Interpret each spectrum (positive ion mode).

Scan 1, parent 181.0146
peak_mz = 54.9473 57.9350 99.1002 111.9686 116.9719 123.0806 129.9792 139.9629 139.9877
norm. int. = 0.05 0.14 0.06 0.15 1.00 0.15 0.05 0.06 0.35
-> Likely inorganic or metal-containing ion. Estimated probability 0.80. Eluted at 6.8 min.

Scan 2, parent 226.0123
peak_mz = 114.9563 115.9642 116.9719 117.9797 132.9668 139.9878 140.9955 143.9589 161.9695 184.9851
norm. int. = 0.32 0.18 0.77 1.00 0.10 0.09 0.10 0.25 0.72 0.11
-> Likely inorganic or metal-containing ion. Estimated probability 0.80. Eluted at 6.9 min.

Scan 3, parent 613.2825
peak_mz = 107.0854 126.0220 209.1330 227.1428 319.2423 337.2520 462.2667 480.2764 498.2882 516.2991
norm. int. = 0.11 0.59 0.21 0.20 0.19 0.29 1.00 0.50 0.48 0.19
ion = [C8H11+] [C2H8NO3S+] - [C16H19O+] - - - - - [C26H46NO7S+ (loss of H3NO3S)]
-> [M+NH4]+ of C26H45NO10S2; a weak lead is 3-Sulfocholyltaurine, CC(CCC(=O)NCCS(=O)(=O)O)C1CCC2C3C(O)CC4CC(OS(=O)(=O)O)CCC4(C)C3CC(O)C12C or something close to it. Estimated probability 0.52. Eluted at 6.9 min.
Chance of each structure for C26H45NO10S2 [M+NH4]+: 26% 3-Sulfocholyltaurine, CC(CCC(=O)NCCS(=O)(=O)O)C1CCC2C3C(O)CC4CC(OS(=O)(=O)O)CCC4(C)C3CC(O)C12C | 16% CC(CCC(=O)NCCS(=O)(=O)O)C1CCC2C3C(OS(=O)(=O)O)CC4CC(O)CCC4(C)C3CC(O)C12C | 58% none of these

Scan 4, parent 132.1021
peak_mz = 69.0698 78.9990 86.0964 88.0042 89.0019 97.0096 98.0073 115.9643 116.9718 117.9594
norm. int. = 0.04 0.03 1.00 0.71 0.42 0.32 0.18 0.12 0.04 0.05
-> [M+H]+ of C6H13NO2; a weak lead is Leucine, CC(C)CC(N)C(=O)O or something close to it. Some main peaks are unassigned, so the spectrum may be mixed. Eluted at 6.9 min.

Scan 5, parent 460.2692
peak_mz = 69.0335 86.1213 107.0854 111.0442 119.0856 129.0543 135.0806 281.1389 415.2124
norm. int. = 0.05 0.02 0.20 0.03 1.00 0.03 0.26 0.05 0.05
ion = [C4H5O+] - [C8H11+] - [C9H11+] - [C9H11O+] [C15H21O5+ (loss of C11H17NO)] [C24H31O6+ (loss of C2H7N)]
-> Ion formula probably C26H38NO6+. A better scan would help confirm this. Estimated probability 0.70. Eluted at 6.9 min.

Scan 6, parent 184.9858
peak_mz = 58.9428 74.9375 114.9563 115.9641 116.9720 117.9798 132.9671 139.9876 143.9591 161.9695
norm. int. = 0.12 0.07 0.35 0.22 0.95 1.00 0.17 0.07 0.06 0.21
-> Likely inorganic or metal-containing ion. Estimated probability 0.80. Eluted at 6.9 min.

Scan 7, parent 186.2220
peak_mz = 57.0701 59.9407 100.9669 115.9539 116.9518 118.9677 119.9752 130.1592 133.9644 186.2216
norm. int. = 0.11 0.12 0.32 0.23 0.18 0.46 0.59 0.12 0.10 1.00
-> Ion formula C12H28N+; adduct and structure open. Some main peaks are unassigned, so the spectrum may be mixed. Eluted at 6.9 min.

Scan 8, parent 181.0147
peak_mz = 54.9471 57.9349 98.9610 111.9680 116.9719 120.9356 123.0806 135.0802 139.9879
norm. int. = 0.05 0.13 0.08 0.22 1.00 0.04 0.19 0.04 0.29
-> Likely inorganic or metal-containing ion. Estimated probability 0.80. Eluted at 6.9 min.

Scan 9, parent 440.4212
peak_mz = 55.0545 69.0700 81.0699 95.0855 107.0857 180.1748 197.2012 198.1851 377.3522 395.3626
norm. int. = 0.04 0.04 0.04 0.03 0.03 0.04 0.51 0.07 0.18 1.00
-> Mass differences fit C2H7N to 395.3626. Formula candidates: C26H54N3O2+, score 0.39. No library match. Eluted at 6.9 min.

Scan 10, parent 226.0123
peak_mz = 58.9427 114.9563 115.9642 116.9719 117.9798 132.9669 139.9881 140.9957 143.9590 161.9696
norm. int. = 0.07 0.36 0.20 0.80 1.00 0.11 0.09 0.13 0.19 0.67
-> Likely inorganic or metal-containing ion. Estimated probability 0.80. Eluted at 6.9 min.

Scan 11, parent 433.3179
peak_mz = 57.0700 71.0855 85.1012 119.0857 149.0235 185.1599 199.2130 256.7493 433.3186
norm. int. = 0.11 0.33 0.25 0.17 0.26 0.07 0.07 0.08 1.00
ion = [C4H9+] [C5H11+] [C6H13+] [C9H11+] - - - - [C24H46KN2O2+ (precursor)]
-> Ion formula probably C24H46KN2O2+. Another ion of the same compound would help confirm this. Estimated probability 0.53. Eluted at 6.9 min.

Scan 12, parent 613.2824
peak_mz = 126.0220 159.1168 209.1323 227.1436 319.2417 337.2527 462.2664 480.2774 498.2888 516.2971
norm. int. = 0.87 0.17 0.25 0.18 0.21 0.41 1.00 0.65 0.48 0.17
ion = [C2H8NO3S+] [C12H15+] - [C16H19O+] - - - [C22H42NO10+ (loss of C4H7NS2)] [C23H48NO6S2+ (loss of C3HNO4)] [C26H46NO7S+ (loss of H3NO3S)]
-> [M+NH4]+ of C26H45NO10S2; a weak lead is 3-Sulfocholyltaurine, CC(CCC(=O)NCCS(=O)(=O)O)C1CCC2C3C(O)CC4CC(OS(=O)(=O)O)CCC4(C)C3CC(O)C12C or something close to it. Estimated probability 0.52. Eluted at 6.9 min.
Chance of each structure for C26H45NO10S2 [M+NH4]+: 26% 3-Sulfocholyltaurine, CC(CCC(=O)NCCS(=O)(=O)O)C1CCC2C3C(O)CC4CC(OS(=O)(=O)O)CCC4(C)C3CC(O)C12C | 16% CC(CCC(=O)NCCS(=O)(=O)O)C1CCC2C3C(OS(=O)(=O)O)CC4CC(O)CCC4(C)C3CC(O)C12C | 58% none of these

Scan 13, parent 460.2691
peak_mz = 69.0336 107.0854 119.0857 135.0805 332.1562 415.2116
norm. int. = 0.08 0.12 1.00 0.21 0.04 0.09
ion = [C4H5O+] [C8H11+] [C9H11+] [C9H11O+] - [C24H31O6+ (loss of C2H7N)]
-> Ion formula probably C26H38NO6+. A better scan would help confirm this. Estimated probability 0.70. Eluted at 6.9 min.

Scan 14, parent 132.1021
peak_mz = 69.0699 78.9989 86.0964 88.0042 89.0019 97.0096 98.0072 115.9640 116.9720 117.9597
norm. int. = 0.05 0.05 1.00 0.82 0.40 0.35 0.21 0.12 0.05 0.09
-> [M+H]+ of C6H13NO2; a weak lead is Leucine, CC(C)CC(N)C(=O)O or something close to it. Some main peaks are unassigned, so the spectrum may be mixed. Eluted at 6.9 min.

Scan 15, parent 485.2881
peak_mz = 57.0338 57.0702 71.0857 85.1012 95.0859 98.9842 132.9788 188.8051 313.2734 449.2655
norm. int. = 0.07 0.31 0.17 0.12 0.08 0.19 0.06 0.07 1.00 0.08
ion = [C3H5O+] [C4H9+] [C5H11+] [C6H13+] [C7H11+] [H4O4P+] - - [C19H37O3+ (loss of C3H9O6P)] [C22H42O7P+ (loss of 2 H2O)]
-> A weak lead: LPG 16:0, C22H45O9P, [M+H]+. Estimated probability 0.65. Eluted at 7.0 min.

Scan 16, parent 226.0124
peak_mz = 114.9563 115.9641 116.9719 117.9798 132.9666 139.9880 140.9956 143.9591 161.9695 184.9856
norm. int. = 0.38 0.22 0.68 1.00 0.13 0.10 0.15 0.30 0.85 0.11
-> Likely inorganic or metal-containing ion. Estimated probability 0.80. Eluted at 7.0 min.

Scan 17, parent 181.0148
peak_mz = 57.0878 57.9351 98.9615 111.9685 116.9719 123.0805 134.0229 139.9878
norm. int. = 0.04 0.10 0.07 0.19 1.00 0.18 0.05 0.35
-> Likely inorganic or metal-containing ion. Estimated probability 0.80. Eluted at 7.0 min.

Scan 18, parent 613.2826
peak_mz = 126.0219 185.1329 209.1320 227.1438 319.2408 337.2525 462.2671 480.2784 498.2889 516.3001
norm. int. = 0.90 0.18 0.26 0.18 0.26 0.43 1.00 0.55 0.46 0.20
ion = [C2H8NO3S+] [C14H17+] - [C16H19O+] - - [C22H40NO9+ (loss of C4H9NOS2)] - [C23H48NO6S2+ (loss of C3HNO4)] [C26H46NO7S+ (loss of H3NO3S)]
-> [M+NH4]+ of C26H45NO10S2; a weak lead is 3-Sulfocholyltaurine, CC(CCC(=O)NCCS(=O)(=O)O)C1CCC2C3C(O)CC4CC(OS(=O)(=O)O)CCC4(C)C3CC(O)C12C or something close to it. Likely class: Steroids and steroid derivatives. Estimated probability 0.52. Eluted at 7.0 min.
Chance of each structure for C26H45NO10S2 [M+NH4]+: 26% 3-Sulfocholyltaurine, CC(CCC(=O)NCCS(=O)(=O)O)C1CCC2C3C(O)CC4CC(OS(=O)(=O)O)CCC4(C)C3CC(O)C12C | 16% CC(CCC(=O)NCCS(=O)(=O)O)C1CCC2C3C(OS(=O)(=O)O)CC4CC(O)CCC4(C)C3CC(O)C12C | 58% none of these

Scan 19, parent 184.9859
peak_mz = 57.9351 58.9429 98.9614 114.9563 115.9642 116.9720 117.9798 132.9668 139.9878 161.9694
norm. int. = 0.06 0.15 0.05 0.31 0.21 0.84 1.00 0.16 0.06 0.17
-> Likely inorganic or metal-containing ion. Estimated probability 0.80. Eluted at 7.0 min.

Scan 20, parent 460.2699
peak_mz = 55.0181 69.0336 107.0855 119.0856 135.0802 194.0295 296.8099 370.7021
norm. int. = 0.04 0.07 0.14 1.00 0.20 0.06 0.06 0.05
ion = - [C4H5O+] [C8H11+] [C9H11+] [C9H11O+] - - -
-> Ion formula probably C26H38NO6+. A better scan would help confirm this. Estimated probability 0.68. Eluted at 7.0 min.

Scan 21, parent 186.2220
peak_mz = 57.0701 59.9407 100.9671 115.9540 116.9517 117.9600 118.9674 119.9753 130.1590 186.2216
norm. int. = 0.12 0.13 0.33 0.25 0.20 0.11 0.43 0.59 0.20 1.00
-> Ion formula C12H28N+; adduct and structure open. Some main peaks are unassigned, so the spectrum may be mixed. Eluted at 7.0 min.

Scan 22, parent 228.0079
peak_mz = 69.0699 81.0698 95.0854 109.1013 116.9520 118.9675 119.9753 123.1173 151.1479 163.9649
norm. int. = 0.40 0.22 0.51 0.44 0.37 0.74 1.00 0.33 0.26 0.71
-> Likely inorganic or metal-containing ion. A better scan would help confirm this. Estimated probability 0.78. Eluted at 7.0 min.

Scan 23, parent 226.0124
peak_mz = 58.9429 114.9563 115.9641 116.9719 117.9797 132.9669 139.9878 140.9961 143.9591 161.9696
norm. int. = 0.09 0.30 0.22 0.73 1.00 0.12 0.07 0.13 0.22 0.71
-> Likely inorganic or metal-containing ion. Estimated probability 0.80. Eluted at 7.0 min.

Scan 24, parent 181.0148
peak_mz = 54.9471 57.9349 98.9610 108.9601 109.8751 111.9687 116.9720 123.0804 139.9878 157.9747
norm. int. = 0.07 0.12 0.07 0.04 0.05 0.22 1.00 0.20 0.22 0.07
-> Likely inorganic or metal-containing ion. Estimated probability 0.80. Eluted at 7.0 min.

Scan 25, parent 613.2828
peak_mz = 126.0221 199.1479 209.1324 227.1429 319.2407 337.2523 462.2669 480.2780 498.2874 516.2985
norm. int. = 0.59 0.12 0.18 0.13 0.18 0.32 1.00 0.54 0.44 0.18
ion = [C2H8NO3S+] [C15H19+] - [C16H19O+] - - [C22H40NO9+ (loss of C4H9NOS2)] [C22H42NO10+ (loss of C4H7NS2)] - [C26H46NO7S+ (loss of H3NO3S)]
-> [M+NH4]+ of C26H45NO10S2; a weak lead is 3-Sulfocholyltaurine, CC(CCC(=O)NCCS(=O)(=O)O)C1CCC2C3C(O)CC4CC(OS(=O)(=O)O)CCC4(C)C3CC(O)C12C or something close to it. Estimated probability 0.52. Eluted at 7.0 min.
Chance of each structure for C26H45NO10S2 [M+NH4]+: 26% 3-Sulfocholyltaurine, CC(CCC(=O)NCCS(=O)(=O)O)C1CCC2C3C(O)CC4CC(OS(=O)(=O)O)CCC4(C)C3CC(O)C12C | 16% CC(CCC(=O)NCCS(=O)(=O)O)C1CCC2C3C(OS(=O)(=O)O)CC4CC(O)CCC4(C)C3CC(O)C12C | 58% none of these

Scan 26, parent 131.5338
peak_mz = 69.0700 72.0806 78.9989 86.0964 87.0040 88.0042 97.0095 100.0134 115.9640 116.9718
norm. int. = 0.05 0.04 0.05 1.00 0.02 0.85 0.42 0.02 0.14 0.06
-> No confident formula. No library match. Eluted at 7.0 min.

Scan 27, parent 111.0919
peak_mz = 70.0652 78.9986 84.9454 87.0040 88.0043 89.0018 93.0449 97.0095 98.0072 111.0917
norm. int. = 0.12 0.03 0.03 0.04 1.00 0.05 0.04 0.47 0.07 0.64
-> Ion formula C6H11N2+; adduct and structure open. A better scan would help confirm this. Some main peaks are unassigned, so the spectrum may be mixed. Eluted at 7.0 min.

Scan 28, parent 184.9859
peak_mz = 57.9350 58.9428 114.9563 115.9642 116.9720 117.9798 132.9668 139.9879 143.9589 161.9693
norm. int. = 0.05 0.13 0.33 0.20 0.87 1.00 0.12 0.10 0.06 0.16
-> Likely inorganic or metal-containing ion. Estimated probability 0.80. Eluted at 7.1 min.

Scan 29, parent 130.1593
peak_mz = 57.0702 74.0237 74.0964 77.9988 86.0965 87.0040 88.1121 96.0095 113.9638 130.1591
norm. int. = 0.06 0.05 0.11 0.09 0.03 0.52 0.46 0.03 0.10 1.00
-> Ion formula C8H20N+; adduct and structure open. May be an in-source fragment. Eluted at 7.1 min.

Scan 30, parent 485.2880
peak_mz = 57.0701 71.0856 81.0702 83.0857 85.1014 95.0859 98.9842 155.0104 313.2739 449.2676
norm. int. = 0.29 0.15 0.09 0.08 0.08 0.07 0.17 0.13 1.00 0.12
ion = [C4H9+] [C5H11+] [C6H9+] [C6H11+] [C6H13+] [C7H11+] [H4O4P+] [C3H8O5P+] [C19H37O3+ (loss of C3H9O6P)] [C22H42O7P+ (loss of 2 H2O)]
-> A weak lead: LPG 16:0, C22H45O9P, [M+H]+. Estimated probability 0.67. Eluted at 7.1 min.

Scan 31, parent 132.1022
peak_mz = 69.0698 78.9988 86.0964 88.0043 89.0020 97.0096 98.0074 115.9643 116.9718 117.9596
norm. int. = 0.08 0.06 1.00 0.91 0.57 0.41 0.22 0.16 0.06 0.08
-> [M+H]+ of C6H13NO2; a weak lead is Leucine, CC(C)CC(N)C(=O)O or something close to it. Some main peaks are unassigned, so the spectrum may be mixed. Eluted at 7.1 min.

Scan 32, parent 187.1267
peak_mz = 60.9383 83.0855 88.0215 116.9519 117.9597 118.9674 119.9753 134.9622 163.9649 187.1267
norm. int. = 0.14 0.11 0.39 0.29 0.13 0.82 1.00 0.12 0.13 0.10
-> Ion formula probably C9H19N2S+. Some main peaks are unassigned, so the spectrum may be mixed. Eluted at 7.1 min.

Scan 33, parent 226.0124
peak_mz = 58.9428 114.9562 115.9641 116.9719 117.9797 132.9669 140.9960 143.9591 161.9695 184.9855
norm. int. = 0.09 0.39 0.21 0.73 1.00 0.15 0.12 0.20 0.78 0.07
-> Likely inorganic or metal-containing ion. Estimated probability 0.80. Eluted at 7.1 min.

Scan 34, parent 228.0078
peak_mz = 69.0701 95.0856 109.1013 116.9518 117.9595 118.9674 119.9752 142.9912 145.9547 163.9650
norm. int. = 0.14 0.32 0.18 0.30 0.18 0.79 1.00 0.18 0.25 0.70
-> Likely inorganic or metal-containing ion. Estimated probability 0.80. Eluted at 7.1 min.

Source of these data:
Mass spectrometer: Q Exactive
Run type: blank
Project: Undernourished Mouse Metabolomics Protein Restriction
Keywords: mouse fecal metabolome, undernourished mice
